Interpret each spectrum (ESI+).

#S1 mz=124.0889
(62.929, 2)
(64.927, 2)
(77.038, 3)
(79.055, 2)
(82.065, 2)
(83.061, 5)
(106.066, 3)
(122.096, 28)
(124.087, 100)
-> Small ions: 83.061 C4H7N2+, 79.055 C6H7+. RT = 1294 s

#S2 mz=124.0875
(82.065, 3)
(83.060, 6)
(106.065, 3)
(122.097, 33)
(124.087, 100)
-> Tentative composition C6H10N3+. RT = 1242 s

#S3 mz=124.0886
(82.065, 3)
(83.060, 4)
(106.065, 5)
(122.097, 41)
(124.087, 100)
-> C6H10N3+; most likely C6H9N3 as [M+H]+. No structure assigned. RT = 1222 s

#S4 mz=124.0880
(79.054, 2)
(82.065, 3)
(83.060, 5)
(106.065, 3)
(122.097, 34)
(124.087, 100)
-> C6H10N3+; most likely C6H9N3 as [M+H]+. No structure assigned. RT = 1258 s

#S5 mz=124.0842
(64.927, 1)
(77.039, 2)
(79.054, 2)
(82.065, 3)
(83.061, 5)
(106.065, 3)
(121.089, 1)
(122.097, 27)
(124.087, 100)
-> No confident match or formula. RT = 1269 s

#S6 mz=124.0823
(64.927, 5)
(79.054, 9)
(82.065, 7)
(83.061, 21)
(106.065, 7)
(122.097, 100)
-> Not annotated. RT = 1278 s

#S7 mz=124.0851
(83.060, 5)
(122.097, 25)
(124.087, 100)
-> C6H10N3+; most likely C6H9N3 as [M+H]+. No structure assigned. RT = 1219 s

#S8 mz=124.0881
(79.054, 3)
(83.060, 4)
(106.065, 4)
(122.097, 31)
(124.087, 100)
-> C6H10N3+; most likely C6H9N3 as [M+H]+. No structure assigned. RT = 1238 s

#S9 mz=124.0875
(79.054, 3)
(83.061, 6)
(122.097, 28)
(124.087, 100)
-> Tentative composition C6H10N3+. RT = 1217 s

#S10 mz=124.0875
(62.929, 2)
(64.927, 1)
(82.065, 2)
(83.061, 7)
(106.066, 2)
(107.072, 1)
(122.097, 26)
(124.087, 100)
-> Tentative composition C6H10N3+. RT = 1273 s

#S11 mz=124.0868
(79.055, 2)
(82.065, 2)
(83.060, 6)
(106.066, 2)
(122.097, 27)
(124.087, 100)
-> Tentative composition C6H10N3+. RT = 1245 s

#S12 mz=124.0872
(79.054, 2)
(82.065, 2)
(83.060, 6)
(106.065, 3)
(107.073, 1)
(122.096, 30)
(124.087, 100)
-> Tentative composition C6H10N3+. RT = 1280 s

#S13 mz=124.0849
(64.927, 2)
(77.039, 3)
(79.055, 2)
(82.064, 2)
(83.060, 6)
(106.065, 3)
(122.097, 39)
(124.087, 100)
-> Small ions: 83.060 C4H7N2+. RT = 1272 s

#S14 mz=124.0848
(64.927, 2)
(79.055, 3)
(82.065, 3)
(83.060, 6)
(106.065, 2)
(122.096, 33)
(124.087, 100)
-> Small ions: 83.060 C4H7N2+, 82.065 C5H8N+. RT = 1271 s

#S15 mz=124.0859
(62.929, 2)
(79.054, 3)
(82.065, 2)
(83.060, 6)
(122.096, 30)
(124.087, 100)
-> C6H10N3+; most likely C6H9N3 as [M+H]+. No structure assigned. RT = 1261 s

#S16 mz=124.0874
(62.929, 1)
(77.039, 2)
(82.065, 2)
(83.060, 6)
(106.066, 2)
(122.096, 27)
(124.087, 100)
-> Tentative composition C6H10N3+. RT = 1264 s

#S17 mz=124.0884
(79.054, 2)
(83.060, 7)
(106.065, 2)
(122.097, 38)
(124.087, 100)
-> C6H10N3+; most likely C6H9N3 as [M+H]+. No structure assigned. RT = 1250 s

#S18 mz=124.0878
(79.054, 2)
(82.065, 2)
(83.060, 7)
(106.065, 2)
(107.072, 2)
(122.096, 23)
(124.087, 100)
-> Tentative composition C6H10N3+. RT = 1247 s

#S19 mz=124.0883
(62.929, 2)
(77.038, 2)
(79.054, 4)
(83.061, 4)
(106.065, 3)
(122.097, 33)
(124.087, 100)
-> Small ions: 83.061 C4H7N2+, 79.054 C6H7+, 77.038 C6H5+. RT = 1257 s

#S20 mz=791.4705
(91.054, 4) <C7H7+>
(311.258, 4) <C19H35O3+>
(489.246, 6) <C20H42O11P+>
(490.247, 2)
(543.292, 3) <C24H48O11P+>
(791.471, 100) <C40H72O13P+ precursor>
-> Tentative composition C40H72O13P+. RT = 1230 s.
Possible structures for C40H71O13P [M+H]+ (probability): CCCCCCC=CCCCCCCCC(=O)OC(COC(=O)CC=CCC1C(O)CC(O)C1C=CC(O)CCCCC)COP(=O)(O)OCC(O)CO, p=0.12; CCCCCCC=CCCCCCCCC(=O)OCC(COP(=O)(O)OCC(O)CO)OC(=O)CC=CCC1C(O)CC(O)C1C=CC(O)CCCCC, p=0.03; not listed, p=0.85

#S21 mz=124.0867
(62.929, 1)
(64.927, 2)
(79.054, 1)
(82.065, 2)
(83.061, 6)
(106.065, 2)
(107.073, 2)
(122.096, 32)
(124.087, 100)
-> Tentative composition C6H10N3+. RT = 1292 s

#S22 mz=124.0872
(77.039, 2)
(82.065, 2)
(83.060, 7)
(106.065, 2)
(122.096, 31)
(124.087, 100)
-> Tentative composition C6H10N3+. RT = 1254 s

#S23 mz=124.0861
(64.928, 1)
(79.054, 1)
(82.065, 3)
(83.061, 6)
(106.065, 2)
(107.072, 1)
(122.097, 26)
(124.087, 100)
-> Small ions: 83.061 C4H7N2+, 82.065 C5H8N+, 79.054 C6H7+. RT = 1266 s

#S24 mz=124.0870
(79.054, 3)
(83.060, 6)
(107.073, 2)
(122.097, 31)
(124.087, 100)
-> Tentative composition C6H10N3+. This scan alone may not settle the call. RT = 1241 s

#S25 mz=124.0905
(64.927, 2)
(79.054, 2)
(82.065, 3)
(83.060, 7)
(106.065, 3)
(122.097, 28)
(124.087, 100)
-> Unknown. RT = 1281 s

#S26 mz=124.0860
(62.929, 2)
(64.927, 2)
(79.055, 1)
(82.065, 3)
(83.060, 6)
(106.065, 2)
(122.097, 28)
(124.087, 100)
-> Small ions: 83.060 C4H7N2+, 82.065 C5H8N+. RT = 1295 s

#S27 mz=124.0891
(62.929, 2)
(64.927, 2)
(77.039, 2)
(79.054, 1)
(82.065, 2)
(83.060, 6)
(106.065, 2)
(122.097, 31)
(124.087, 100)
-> Small ions: 82.065 C5H8N+. RT = 1283 s

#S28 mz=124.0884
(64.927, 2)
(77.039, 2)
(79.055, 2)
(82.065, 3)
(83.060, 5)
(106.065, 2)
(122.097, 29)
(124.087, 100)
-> Small ions: 83.060 C4H7N2+, 82.065 C5H8N+, 79.055 C6H7+, 77.039 C6H5+. RT = 1267 s

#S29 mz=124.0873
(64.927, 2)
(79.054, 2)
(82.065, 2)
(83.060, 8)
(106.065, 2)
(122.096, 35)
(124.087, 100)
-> Tentative composition C6H10N3+. RT = 1262 s

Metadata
Organism or sample type: Pseudo-nitzschia multistriata
Mass spectrometer: Bruker Daltonics maXis series
Study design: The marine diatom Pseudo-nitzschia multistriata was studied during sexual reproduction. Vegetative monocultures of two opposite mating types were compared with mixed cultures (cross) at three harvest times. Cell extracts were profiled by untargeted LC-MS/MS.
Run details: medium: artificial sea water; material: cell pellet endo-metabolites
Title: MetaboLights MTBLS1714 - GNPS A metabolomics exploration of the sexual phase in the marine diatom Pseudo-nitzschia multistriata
Tags: GNPS Metabolomics MetaboLights
